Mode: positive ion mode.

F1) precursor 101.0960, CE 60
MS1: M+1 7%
Masse 59.0493, Int. 1000 "C3H7O+ (loss of C3H6)"
Masse 69.0700, Int. 236 "C5H9+ (loss of CH4O)"
Masse 101.0963, Int. 134 "precursor"
Result: Ion C6H13O+, likely [M+H]+ of C6H12O; structure open. Observed at 10.4 min.
Chance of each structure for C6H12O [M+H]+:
Methyl isobutyl ketone, CC(=O)CC(C)C: 30%
1-methoxypent-1-ene, CCCC=COC: 21%
1-methoxy-3-methylbut-1-ene, COC=CC(C)C: 7%
none of these: 42%

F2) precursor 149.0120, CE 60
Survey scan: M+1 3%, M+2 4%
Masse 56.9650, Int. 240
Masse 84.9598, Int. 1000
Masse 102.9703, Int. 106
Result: Likely calcium adduct ion: CaC3H9O4+. Observed at 10.5 min.

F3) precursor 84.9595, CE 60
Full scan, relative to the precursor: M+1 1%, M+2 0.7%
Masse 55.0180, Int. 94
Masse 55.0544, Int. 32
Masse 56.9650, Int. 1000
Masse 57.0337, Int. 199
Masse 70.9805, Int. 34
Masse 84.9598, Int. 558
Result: Likely inorganic or metal-containing ion. Observed at 10.5 min.

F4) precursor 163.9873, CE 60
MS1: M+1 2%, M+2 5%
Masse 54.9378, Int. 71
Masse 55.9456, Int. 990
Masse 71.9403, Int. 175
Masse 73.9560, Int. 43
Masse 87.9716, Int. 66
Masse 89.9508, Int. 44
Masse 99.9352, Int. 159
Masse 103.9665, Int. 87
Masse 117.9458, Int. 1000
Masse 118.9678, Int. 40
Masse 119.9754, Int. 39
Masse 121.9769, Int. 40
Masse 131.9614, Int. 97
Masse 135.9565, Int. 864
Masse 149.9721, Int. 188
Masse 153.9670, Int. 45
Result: Likely inorganic or metal-containing ion. Observed at 10.5 min.

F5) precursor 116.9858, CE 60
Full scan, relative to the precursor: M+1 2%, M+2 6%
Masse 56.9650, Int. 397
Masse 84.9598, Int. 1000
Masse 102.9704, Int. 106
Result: Likely inorganic or metal-containing ion. Observed at 10.5 min.

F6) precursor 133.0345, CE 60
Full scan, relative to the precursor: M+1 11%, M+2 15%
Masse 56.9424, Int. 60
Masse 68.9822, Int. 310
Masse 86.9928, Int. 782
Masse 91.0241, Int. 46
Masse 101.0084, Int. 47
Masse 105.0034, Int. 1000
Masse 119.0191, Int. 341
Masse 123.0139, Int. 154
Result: Likely magnesium adduct ion: MgC3H9O4+. Observed at 10.5 min.

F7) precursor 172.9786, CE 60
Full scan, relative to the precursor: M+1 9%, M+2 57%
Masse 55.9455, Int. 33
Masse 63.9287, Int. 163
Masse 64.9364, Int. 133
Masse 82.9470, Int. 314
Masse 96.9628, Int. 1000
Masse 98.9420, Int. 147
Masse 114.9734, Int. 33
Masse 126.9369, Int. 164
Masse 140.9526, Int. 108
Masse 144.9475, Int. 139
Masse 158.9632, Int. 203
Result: Likely inorganic or metal-containing ion. Observed at 10.5 min.

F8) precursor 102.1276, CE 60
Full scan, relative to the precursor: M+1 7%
Masse 57.0701, Int. 68 "C4H9+ (loss of C2H7N)"
Masse 58.0653, Int. 114 "C3H8N+ (loss of C3H8)"
Masse 59.0493, Int. 23
Masse 60.0527, Int. 22
Masse 70.0653, Int. 20
Masse 70.0732, Int. 9
Masse 72.0808, Int. 42 "C4H10N+ (loss of C2H6)"
Masse 74.0600, Int. 9
Masse 74.0965, Int. 183 "C4H12N+ (loss of C2H4)"
Masse 102.1279, Int. 1000 "precursor"
Result: [M+H]+ of C6H15N; best candidate, uncertain: Triethylamine, CCN(CC)CC. Observed at 10.5 min.
Chance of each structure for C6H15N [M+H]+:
Triethylamine, CCN(CC)CC: 62%
none of these: 38%

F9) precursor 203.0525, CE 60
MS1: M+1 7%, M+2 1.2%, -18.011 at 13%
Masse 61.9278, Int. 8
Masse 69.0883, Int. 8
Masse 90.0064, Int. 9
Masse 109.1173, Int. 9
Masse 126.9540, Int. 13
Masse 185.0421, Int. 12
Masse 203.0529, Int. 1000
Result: Ion formula probably C6H12NaO6+. This scan alone may not settle the call. Observed at 10.5 min.

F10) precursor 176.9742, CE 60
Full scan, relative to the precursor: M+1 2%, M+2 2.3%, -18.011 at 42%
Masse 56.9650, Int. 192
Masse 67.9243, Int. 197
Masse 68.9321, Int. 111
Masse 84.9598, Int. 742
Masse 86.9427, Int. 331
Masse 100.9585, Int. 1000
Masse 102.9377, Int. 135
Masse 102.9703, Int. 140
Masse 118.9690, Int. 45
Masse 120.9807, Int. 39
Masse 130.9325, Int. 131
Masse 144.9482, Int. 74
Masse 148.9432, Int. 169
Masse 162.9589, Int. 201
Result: Likely inorganic or metal-containing ion. Observed at 10.5 min.

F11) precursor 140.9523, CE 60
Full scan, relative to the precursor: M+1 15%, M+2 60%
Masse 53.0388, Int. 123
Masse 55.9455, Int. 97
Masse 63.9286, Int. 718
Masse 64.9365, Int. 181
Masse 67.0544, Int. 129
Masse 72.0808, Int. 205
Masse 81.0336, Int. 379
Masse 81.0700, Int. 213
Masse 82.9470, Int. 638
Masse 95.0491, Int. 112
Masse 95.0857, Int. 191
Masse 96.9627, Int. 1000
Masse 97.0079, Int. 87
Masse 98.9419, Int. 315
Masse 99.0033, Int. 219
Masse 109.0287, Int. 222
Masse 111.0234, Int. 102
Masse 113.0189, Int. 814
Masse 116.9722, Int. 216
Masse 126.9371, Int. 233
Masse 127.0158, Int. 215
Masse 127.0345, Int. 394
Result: Losses from the precursor: C2H2O to 98.9419, CO2 to 96.9627. Observed at 10.5 min.

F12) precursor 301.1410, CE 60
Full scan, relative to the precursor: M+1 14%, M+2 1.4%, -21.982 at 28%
Masse 55.0543, Int. 53 "C4H7+"
Masse 57.0700, Int. 87 "C4H9+"
Masse 67.0543, Int. 103 "C5H7+"
Masse 69.0700, Int. 111 "C5H9+"
Masse 81.0699, Int. 108 "C6H9+"
Masse 83.0856, Int. 89 "C6H11+"
Masse 84.9594, Int. 70
Masse 91.0546, Int. 107 "C7H7+"
Masse 102.9686, Int. 102
Masse 105.0700, Int. 66 "C8H9+"
Masse 225.8363, Int. 78
Masse 240.2324, Int. 222
Masse 245.0796, Int. 75 "C12H14NaO4+ (loss of C4H8)"
Masse 301.1409, Int. 1000 "precursor"
Result: Ion formula probably C16H22NaO4+. This scan alone may not settle the call. Observed at 10.5 min.

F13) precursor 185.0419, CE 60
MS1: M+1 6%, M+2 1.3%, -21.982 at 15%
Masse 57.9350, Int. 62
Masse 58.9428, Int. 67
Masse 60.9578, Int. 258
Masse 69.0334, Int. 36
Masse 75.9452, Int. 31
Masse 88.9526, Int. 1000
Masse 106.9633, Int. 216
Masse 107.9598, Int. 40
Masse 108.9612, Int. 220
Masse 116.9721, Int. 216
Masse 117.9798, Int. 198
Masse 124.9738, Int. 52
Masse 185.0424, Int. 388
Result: Likely inorganic or metal-containing ion. Observed at 10.5 min.

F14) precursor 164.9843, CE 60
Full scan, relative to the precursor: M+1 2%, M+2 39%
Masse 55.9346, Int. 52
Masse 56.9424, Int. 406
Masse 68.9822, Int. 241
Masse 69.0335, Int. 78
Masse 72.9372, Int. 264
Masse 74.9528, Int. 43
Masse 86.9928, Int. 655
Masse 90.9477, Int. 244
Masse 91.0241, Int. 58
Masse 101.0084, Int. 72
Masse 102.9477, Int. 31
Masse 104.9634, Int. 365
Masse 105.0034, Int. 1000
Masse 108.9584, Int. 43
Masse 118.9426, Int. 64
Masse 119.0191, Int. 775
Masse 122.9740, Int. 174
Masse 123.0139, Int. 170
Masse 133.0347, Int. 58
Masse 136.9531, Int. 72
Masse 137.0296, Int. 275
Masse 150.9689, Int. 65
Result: Likely inorganic or metal-containing ion. Observed at 10.6 min.

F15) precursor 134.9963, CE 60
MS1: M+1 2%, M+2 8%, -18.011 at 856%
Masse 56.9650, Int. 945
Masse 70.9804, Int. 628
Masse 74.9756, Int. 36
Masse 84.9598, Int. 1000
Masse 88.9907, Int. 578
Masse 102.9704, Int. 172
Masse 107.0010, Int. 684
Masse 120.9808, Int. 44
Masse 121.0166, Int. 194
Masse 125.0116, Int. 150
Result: Likely calcium adduct ion: CaC2H7O4+. Observed at 10.6 min.

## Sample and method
Mass spectrometer: Thermo Q Exactive Orbitrap
Preparation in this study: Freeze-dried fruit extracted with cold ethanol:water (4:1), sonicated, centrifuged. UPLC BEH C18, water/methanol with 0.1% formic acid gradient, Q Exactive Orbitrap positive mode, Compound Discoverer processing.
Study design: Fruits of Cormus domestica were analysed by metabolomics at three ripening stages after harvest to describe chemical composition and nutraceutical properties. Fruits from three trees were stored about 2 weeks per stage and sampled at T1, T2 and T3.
Run type: pooled QC
Method: positive mode, data-dependent top5 MS2
Sample: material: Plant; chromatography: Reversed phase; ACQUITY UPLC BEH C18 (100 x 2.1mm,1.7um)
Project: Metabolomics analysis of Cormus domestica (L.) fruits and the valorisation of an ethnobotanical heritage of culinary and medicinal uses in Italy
